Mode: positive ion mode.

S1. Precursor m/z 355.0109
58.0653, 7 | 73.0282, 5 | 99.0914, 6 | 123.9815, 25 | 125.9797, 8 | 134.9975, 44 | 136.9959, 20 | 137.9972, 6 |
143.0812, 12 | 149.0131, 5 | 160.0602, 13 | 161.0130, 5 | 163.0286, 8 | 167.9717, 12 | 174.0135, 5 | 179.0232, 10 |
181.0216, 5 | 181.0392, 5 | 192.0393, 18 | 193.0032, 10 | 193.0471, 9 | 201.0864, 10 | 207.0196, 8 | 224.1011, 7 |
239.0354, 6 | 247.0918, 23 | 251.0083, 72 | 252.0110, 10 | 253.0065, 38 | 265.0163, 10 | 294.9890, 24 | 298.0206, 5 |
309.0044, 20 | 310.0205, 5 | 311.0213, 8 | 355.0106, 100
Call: Losses from the precursor: CO2 to 311.0213, CH2O2 to 309.0044, C2H4O2 to 294.9890. Fragments with one fitting formula: 143.0812 C6H11N2O2+, 99.0914 C5H11N2+, 73.0282 C3H5O2+, 58.0653 C3H8N+. Elutes at 0.4 min.

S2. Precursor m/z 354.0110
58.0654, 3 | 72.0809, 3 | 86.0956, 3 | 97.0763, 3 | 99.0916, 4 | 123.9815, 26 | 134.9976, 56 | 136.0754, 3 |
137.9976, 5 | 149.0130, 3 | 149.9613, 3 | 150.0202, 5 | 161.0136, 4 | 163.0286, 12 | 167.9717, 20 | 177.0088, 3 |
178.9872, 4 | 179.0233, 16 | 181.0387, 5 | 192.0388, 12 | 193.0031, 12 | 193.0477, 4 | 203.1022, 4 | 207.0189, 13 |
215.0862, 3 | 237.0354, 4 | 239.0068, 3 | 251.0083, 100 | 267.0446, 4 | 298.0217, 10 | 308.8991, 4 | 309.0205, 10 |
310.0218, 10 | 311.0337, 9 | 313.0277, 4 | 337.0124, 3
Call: Likely iron adduct ion: FeC9H16NO10+. Elutes at 0.4 min.

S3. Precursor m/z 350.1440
85.0281, 6 (C4H5O2+) | 111.0441, 2 | 139.0387, 46 (C7H7O3+) | 145.0492, 2 | 171.0647, 100 (C8H11O4+) | 172.0683, 6 | 218.1027, 7 (C9H16NO5+) | 235.0380, 7 |
307.0230, 4
Call: [M+NH4]+ of C14H20O9; a weak lead is COc1ccc(O)c(OC2OC(CO)C(O)C(O)C2O)c1OC or something close to it. Elutes at 0.6 min.
Ranked candidates for C14H20O9 [M+NH4]+: Koaburaside, COc1cc(OC2OC(CO)C(O)C(O)C2O)cc(OC)c1O: 0.23 | Leonuriside A, COc1cc(O)cc(OC)c1OC1OC(CO)C(O)C(O)C1O: 0.10 | COc1ccc(O)c(OC2OC(CO)C(O)C(O)C2O)c1OC: 0.05 | none of these: 0.62

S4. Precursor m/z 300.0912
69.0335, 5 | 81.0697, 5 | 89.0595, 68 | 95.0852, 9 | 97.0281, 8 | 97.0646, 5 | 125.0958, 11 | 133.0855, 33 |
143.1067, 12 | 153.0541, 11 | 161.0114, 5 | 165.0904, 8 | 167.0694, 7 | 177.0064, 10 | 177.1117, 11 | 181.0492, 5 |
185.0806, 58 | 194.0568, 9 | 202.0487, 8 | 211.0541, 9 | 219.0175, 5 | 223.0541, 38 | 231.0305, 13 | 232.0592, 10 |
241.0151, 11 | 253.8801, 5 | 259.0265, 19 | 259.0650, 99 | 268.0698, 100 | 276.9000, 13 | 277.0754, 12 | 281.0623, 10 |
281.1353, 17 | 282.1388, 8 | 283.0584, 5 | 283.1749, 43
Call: Fragments with one fitting formula: 143.1067 C8H15O2+, 125.0958 C8H13O+, 97.0281 C5H5O2+, 95.0852 C7H11+, 89.0595 C4H9O2+. Possible markers: 89.0595 (polyethylene glycol unit). Elutes at 0.9 min.

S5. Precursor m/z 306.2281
59.0492, 16 (C3H7O+) | 69.0335, 11 (C4H5O+) | 81.0340, 12 (C5H5O+) | 85.0284, 25 (C4H5O2+) | 90.9769, 12 | 95.0487, 14 (C6H7O+) | 95.0855, 15 (C7H11+) | 99.0440, 55 (C5H7O2+) |
103.0390, 25 (C4H7O3+) | 105.0333, 19 (C7H5O+) | 109.0650, 11 (C7H9O+) | 113.0598, 100 (C6H9O2+) | 114.0631, 62 | 115.0639, 17 | 123.0800, 11 (C8H11O+) | 125.0964, 17 (C8H13O+) |
127.0389, 53 (C6H7O3+) | 143.1072, 16 (C8H15O2+) | 163.0748, 10 (C10H11O2+) | 185.0815, 13 | 186.1219, 11 | 207.1385, 39 (C13H19O2+ (C2H13NO3 lost)) | 212.9840, 27 | 225.1488, 44 (C13H21O3+ (C2H11NO2 lost)) |
239.0004, 19 | 243.1591, 42 (C13H23O4+ (C2H9NO lost)) | 265.0378, 13 | 265.1039, 16 | 265.1403, 16 | 277.8921, 12 | 282.9046, 47 | 283.0269, 19 |
289.0701, 15
Call: Ion formula probably C15H32NO5+. A better scan would help confirm this. Elutes at 1.8 min.

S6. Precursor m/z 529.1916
54.0266, 1 | 140.0683, 2 | 153.0538, 2 (C8H9O3+) | 186.0497, 2 | 209.9541, 2 | 234.0874, 3 (C13H14O4+•) | 317.0838, 15 (C11H18NaO9+) | 529.1890, 100 (C22H34NaO13+ (precursor))
Call: Ion C22H34NaO13+, likely [M+Na]+ of C22H34O13; structure open. A better scan would help confirm this. Elutes at 2.1 min.

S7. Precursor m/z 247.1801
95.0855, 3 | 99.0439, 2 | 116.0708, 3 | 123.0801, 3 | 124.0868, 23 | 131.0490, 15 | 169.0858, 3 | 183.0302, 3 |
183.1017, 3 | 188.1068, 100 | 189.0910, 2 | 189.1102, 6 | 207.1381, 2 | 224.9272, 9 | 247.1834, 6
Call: Candidate ion formulas, none certain: C15H23N2O+, score 0.25. Losses from the precursor: C3H9N to 188.1068. Elutes at 2.6 min.

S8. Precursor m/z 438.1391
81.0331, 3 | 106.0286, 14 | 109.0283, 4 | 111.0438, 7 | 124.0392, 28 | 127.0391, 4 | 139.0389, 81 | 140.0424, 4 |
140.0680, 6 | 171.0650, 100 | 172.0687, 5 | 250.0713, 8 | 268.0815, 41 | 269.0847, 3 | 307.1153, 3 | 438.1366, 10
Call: Fragments with one fitting formula: 139.0389 C7H7O3+, 124.0392 C6H6NO2+, 111.0438 C6H7O2+. Elutes at 2.6 min.

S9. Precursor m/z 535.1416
89.0594, 1 | 177.0159, 2 (C7H6NaO4+) | 181.0494, 2 (C9H9O4+) | 192.0391, 27 (C8H9NaO4+•) | 193.0467, 6 (C8H10NaO4+) | 195.1015, 2 (C11H15O3+) | 220.0337, 2 | 221.0419, 1 (C9H10NaO5+) |
306.0700, 1 | 365.0834, 6 (C15H18NaO9+) | 504.1226, 3 (C22H25NaO12+•) | 505.1305, 2 (C22H26NaO12+ (CH2O lost)) | 535.1415, 100 (C23H28NaO13+ (precursor))
Call: [M+Na]+ of C23H28O13; a weak lead is COc1cc(C(=O)OCC2OC(Oc3c(OC)cc(O)cc3OC)C(O)C(O)C2O)cc(OC)c1O or something close to it. Elutes at 3.0 min.
Ranked candidates for C23H28O13 [M+Na]+: COc1cc(C(=O)OCC2OC(Oc3c(OC)cc(O)cc3OC)C(O)C(O)C2O)cc(OC)c1O: 0.19 | COc1cc(C(=O)OCC2OC(Oc3cc(O)c(OC)c(OC)c3)C(O)C(O)C2O)cc(OC)c1O: 0.09 | COc1cc(OC2OC(COC(=O)c3cc(OC)c(O)c(OC)c3)C(O)C(O)C2O)cc(OC)c1O (in silico): 0.06 | none of these: 0.66

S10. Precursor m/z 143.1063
55.0543, 14 (C4H7+ (C4H8O2 lost)) | 57.0700, 8 (C4H9+ (C4H6O2 lost)) | 59.0491, 4 | 67.0540, 3 | 69.0333, 9 (C4H5O+ (C4H10O lost)) | 69.0697, 43 (C5H9+ (C3H6O2 lost)) | 70.0649, 5 | 70.0729, 2 |
71.0490, 72 (C4H7O+ (C4H8O lost)) | 73.0646, 18 (C4H9O+ (C4H6O lost)) | 78.9967, 2 | 79.0538, 3 | 81.0696, 7 (C6H9+ (C2H6O2 lost)) | 83.0488, 12 (C5H7O+ (C3H8O lost)) | 83.0853, 15 (C6H11+ (C2H4O2 lost)) | 84.0442, 4 |
85.0280, 5 (C4H5O2+ (C4H10 lost)) | 85.0645, 36 (C5H9O+ (C3H6O lost)) | 97.0073, 12 | 97.0280, 6 | 97.0645, 20 (C6H9O+ (C2H6O lost)) | 97.1009, 26 (C7H13+ (CH2O2 lost)) | 98.0597, 20 | 98.0959, 3 |
101.0958, 10 (C6H13O+ (C2H2O lost)) | 102.0124, 3 | 107.0852, 40 (C8H11+ (2 H2O lost)) | 108.0882, 3 | 115.0749, 16 (C6H11O2+ (C2H4 lost)) | 120.0232, 100 | 125.0229, 24 | 125.0590, 4 |
125.0956, 37 (C8H13O+ (H2O lost)) | 126.0543, 3 | 126.0990, 2 | 143.1062, 26 (C8H15O2+ (precursor))
Call: Ion formula C8H15O2+; adduct and structure open. Elutes at 3.2 min.

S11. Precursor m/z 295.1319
59.0492, 5 (C3H7O+) | 69.0333, 6 (C4H5O+) | 71.0489, 6 (C4H7O+) | 81.0333, 9 (C5H5O+) | 95.0852, 8 (C7H11+) | 97.0643, 5 (C6H9O+) | 99.0436, 7 (C5H7O2+) | 107.0851, 6 (C8H11+) |
109.0282, 7 (C6H5O2+) | 109.0644, 7 (C7H9O+) | 123.0798, 6 (C8H11O+) | 125.0591, 9 (C7H9O2+) | 125.0956, 5 (C8H13O+) | 127.1113, 5 | 151.0384, 44 (C8H7O3+) | 199.0745, 14 (C13H11O2+ (C6H8O lost)) |
209.1163, 22 | 211.0747, 52 (C14H11O2+ (C5H8O lost)) | 212.0783, 5 | 225.0907, 7 (C15H13O2+ (C4H6O lost)) | 231.1167, 7 (C18H15+ (CH2O2 + H2O lost)) | 235.0743, 16 (C16H11O2+ (C3H8O lost)) | 236.0819, 5 | 237.0900, 38 (C16H13O2+ (C3H6O lost)) |
238.0934, 5 | 249.0899, 19 (C17H13O2+ (C2H6O lost)) | 249.1264, 8 (C18H17O+ (CH2O2 lost)) | 251.1055, 11 (C17H15O2+ (C2H4O lost)) | 253.0849, 34 (C16H13O3+ (C3H6 lost)) | 253.1208, 5 | 259.1107, 20 (C19H15O+ (2 H2O lost)) | 262.0978, 6 |
267.1368, 6 (C18H19O2+ (CO lost)) | 277.1209, 100 (C19H17O2+ (H2O lost)) | 277.1798, 6 | 278.1238, 13
Call: Ion C19H19O3+, likely [M+H]+ of C19H18O3; structure open. Elutes at 3.3 min.
Ranked candidates for C19H18O3 [M+H]+: O=C1C=CCCc2ccc(O)c(c2)-c2cc(ccc2O)CC1: 0.13 | O=C1C=CCCCc2ccc(O)c(c2)-c2cc(ccc2O)C1: 0.07 | O=C1C=CCc2ccc(O)c(c2)-c2cc(ccc2O)CCC1: 0.04 | none of these: 0.76

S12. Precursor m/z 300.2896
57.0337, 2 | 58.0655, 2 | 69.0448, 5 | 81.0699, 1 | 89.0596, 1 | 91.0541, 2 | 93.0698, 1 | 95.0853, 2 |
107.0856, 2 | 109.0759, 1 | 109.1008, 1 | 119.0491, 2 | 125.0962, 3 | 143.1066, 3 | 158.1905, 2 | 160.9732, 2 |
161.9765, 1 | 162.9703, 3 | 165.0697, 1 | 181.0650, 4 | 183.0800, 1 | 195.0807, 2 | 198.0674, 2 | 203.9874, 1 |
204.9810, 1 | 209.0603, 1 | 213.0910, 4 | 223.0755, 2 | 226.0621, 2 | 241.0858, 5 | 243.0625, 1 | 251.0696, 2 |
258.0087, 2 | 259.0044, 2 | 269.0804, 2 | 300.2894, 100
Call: Ion formula probably C18H38NO2+. Elutes at 4.4 min.

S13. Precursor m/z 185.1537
55.0545, 20 (C4H7+) | 57.0702, 23 (C4H9+) | 67.0543, 14 (C5H7+) | 69.0699, 64 (C5H9+) | 71.0491, 14 (C4H7O+) | 71.0855, 13 (C5H11+) | 79.0543, 11 (C6H7+) | 81.0699, 31 (C6H9+) |
83.0854, 64 (C6H11+) | 84.9596, 35 | 85.0647, 23 (C5H9O+) | 85.1011, 11 (C6H13+) | 93.0698, 36 (C7H9+ (C4H12O2 lost)) | 95.0855, 27 (C7H11+ (C4H10O2 lost)) | 97.0648, 34 (C6H9O+ (C5H12O lost)) | 97.1011, 19 (C7H13+ (C4H8O2 lost)) |
98.0599, 10 | 102.9703, 9 | 107.0854, 42 (C8H11+ (C3H10O2 lost)) | 109.0650, 12 | 109.1011, 20 (C8H13+ (C3H8O2 lost)) | 111.0803, 25 (C7H11O+ (C4H10O lost)) | 113.0960, 12 (C7H13O+ (C4H8O lost)) | 121.1011, 33 (C9H13+ (C2H8O2 lost)) |
123.1166, 11 (C9H15+ (C2H6O2 lost)) | 125.0597, 23 | 125.0960, 22 (C8H13O+ (C3H8O lost)) | 139.0752, 9 | 143.9966, 10 | 144.0653, 14 | 149.0959, 11 | 149.1323, 100 (C11H17+ (2 H2O lost)) |
153.0544, 56 | 154.0625, 13 | 167.1066, 19 | 167.1429, 42 (C11H19O+ (H2O lost))
Call: [M+H]+ of C11H20O2; probably delta-Undecalactone, CCCCCCC1CCCC(=O)O1 or a near isomer. Elutes at 5.0 min.
Ranked candidates: delta-Undecalactone, CCCCCCC1CCCC(=O)O1 as [M+H]+: 0.30 | 11-hydroxyundecanoic acid, O=C(O)CCCCCCCCCCO as [M+H-H2O]+: 0.06 | CCCCCCC1(C)CCC(=O)O1 as [M+H]+: 0.04 | none of these: 0.60

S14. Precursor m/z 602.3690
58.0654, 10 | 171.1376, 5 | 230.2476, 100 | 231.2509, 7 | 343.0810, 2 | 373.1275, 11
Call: Candidate ion formulas, none certain: C34H52NO8+, score 0.73. Under C34H52NO8+: assigned ions: 373.1275 C20H21O7+, 230.2476 C14H32NO+, 171.1376 C10H19O2+, 58.0654 C3H8N+. Elutes at 5.5 min.

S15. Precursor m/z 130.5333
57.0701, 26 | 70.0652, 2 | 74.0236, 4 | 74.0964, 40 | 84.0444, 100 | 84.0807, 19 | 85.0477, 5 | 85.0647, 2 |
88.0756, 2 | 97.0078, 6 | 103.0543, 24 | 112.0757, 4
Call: Not annotated. Elutes at 5.6 min.

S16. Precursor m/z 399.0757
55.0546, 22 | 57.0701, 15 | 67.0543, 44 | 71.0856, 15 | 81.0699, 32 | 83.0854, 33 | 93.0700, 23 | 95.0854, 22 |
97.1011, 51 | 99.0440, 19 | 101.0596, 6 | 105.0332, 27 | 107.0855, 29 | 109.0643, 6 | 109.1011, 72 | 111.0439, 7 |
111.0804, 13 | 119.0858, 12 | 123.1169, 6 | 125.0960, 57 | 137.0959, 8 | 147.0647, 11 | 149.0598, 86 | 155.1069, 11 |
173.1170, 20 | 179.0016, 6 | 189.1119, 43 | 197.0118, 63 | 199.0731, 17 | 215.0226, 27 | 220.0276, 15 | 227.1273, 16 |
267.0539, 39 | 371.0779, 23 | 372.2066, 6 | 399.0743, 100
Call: Candidate ion formulas, none certain: C17H19O9S+, score 0.18. Fragments with one fitting formula: 173.1170 C9H17O3+, 155.1069 C9H15O2+, 137.0959 C9H13O+, 125.0960 C8H13O+, 123.1169 C9H15+, 119.0858 C9H11+, 111.0804 C7H11O+, 111.0439 C6H7O2+, 109.1011 C8H13+, 107.0855 C8H11+, 101.0596 C5H9O2+, 99.0440 C5H7O2+, 97.1011 C7H13+, 95.0854 C7H11+, 93.0700 C7H9+, 83.0854 C6H11+, 81.0699 C6H9+, 71.0856 C5H11+, 67.0543 C5H7+, 57.0701 C4H9+, 55.0546 C4H7+. Elutes at 6.0 min.

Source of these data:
Source given for the study: built environment
Instrument: Q Exactive
Material: metal surface swab
Extract: 50% ethanol
Setting: office building
Surface location: door_handle_labOrOffice
Method: C18 positive ESI Q Exactive Plus
Project: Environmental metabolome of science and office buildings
Tags: built environment
MassIVE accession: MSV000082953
